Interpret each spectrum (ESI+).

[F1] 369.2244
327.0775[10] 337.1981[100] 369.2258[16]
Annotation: Precursor loses CH4O to 337.1981. Ranked ion formulas (unconfirmed): C24H33OS+, score 0.17. tR 17.5 min.

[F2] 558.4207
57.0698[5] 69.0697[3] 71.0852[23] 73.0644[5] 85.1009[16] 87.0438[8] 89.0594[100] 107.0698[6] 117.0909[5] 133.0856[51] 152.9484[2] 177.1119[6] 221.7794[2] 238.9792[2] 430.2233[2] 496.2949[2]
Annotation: [M+NH4]+ of C27H56O10; best candidate, uncertain: CCCCCCCCCOCCOCCOCCOCCOCCOCCOCCOCCOCCO. tR 17.6 min.
Structure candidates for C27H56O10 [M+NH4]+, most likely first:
- CCCCCCCCCOCCOCCOCCOCCOCCOCCOCCOCCOCCO 54%
- none of these 46%
Peak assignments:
- 177.1119: C8H17O4+
- 133.0856: C6H13O3+
- 117.0909: C6H13O2+
- 107.0698: C4H11O3+
- 89.0594: C4H9O2+
- 87.0438: C4H7O2+
- 85.1009: C6H13+
- 73.0644: C4H9O+
- 71.0852: C5H11+
- 57.0698: C4H9+

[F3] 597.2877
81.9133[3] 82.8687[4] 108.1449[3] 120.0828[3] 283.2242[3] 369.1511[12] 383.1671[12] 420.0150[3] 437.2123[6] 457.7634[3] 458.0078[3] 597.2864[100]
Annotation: Ion C28H46NaO12+, likely [M+Na]+ of C28H46O12; structure open. This scan alone may not settle the call. tR 17.7 min.
Peak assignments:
- 597.2864: precursor
- 437.2123: C21H34NaO8+
- 383.1671: C17H28NaO8+
- 369.1511: C16H26NaO8+
- 283.2242: C15H32NaO3+

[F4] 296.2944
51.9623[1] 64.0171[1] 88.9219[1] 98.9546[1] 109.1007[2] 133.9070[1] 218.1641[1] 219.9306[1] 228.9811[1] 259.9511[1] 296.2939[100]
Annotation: Tentative composition C19H38NO+. tR 18.0 min.

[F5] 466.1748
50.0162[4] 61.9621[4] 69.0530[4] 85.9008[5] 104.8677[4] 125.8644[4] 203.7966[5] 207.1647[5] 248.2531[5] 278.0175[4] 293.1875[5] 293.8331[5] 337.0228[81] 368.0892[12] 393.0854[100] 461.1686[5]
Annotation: Tentative composition C19H34NO8P2+. Another ion of the same compound would help confirm this. tR 18.1 min.
Peak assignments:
- 393.0854: C15H23O8P2+ loss of C4H11N
- 337.0228: C11H15O8P2+
- 293.1875: C14H30O4P+
- 278.0175: C5H14NO8P2+

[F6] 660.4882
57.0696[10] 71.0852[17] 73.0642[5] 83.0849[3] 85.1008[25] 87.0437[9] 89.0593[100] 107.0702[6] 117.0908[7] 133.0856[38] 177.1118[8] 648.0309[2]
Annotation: [M+NH4]+ of C32H66O12; a weak lead is CCCCCCCCCCOCCOCCOCCOCCOCCOCCOCCOCCOCCOCCOCCO or something close to it. tR 18.4 min.
Structure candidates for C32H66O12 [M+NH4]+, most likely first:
- CCCCCCCCCCOCCOCCOCCOCCOCCOCCOCCOCCOCCOCCOCCO 60%
- none of these 40%
Peak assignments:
- 177.1118: C8H17O4+
- 133.0856: C6H13O3+
- 117.0908: C6H13O2+
- 107.0702: C4H11O3+
- 89.0593: C4H9O2+
- 87.0437: C4H7O2+
- 85.1008: C6H13+
- 73.0642: C4H9O+
- 71.0852: C5H11+
- 57.0696: C4H9+

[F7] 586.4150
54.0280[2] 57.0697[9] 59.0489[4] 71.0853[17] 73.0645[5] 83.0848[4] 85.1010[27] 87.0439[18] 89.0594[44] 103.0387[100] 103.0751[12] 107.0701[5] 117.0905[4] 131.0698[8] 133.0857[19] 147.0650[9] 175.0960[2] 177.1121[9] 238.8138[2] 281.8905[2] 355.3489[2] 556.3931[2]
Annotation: [M+NH4]+ of C28H56O11; a weak lead is CCCCCCCCCCOCCOCCOCCOCCOCCOCCOCCOCCOCC(=O)O or something close to it. tR 18.5 min.
Structure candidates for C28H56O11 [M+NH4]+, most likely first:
- CCCCCCCCCCOCCOCCOCCOCCOCCOCCOCCOCCOCC(=O)O 69%
- none of these 31%
Peak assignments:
- 177.1121: C8H17O4+
- 147.0650: C6H11O4+
- 133.0857: C6H13O3+
- 131.0698: C6H11O3+
- 117.0905: C6H13O2+
- 107.0701: C4H11O3+
- 103.0751: C5H11O2+
- 103.0387: C4H7O3+
- 89.0594: C4H9O2+
- 87.0439: C4H7O2+
- 85.1010: C6H13+
- 83.0848: C6H11+
- 73.0645: C4H9O+
- 71.0853: C5H11+
- 59.0489: C3H7O+
- 57.0697: C4H9+

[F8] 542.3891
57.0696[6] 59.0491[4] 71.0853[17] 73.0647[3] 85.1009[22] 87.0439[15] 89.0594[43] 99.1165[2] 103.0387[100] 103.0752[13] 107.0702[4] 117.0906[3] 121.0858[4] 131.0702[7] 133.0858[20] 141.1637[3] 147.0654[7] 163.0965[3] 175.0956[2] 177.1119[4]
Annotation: [M+NH4]+ of C26H52O10; a weak lead is CCCCCCCCCCOCCOCCOCCOCCOCCOCCOCCOCC(=O)O or something close to it. Class: Carboxylic acids and derivatives. tR 18.6 min.
Structure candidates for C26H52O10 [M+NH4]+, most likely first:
- CCCCCCCCCCOCCOCCOCCOCCOCCOCCOCCOCC(=O)O 67%
- none of these 33%
Peak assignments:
- 177.1119: C8H17O4+
- 147.0654: C6H11O4+
- 133.0858: C6H13O3+
- 131.0702: C6H11O3+
- 107.0702: C4H11O3+
- 103.0752: C5H11O2+
- 103.0387: C4H7O3+
- 89.0594: C4H9O2+
- 87.0439: C4H7O2+
- 85.1009: C6H13+
- 71.0853: C5H11+
- 59.0491: C3H7O+
- 57.0696: C4H9+

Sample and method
Source given for the study: environmental samples
Instrument: Q Exactive
Preparation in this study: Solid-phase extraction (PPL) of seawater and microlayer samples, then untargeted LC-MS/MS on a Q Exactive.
This injection: extract: solid-phase extraction (PPL); setting: seaspray mesocosm; material: sea surface microlayer
Dataset: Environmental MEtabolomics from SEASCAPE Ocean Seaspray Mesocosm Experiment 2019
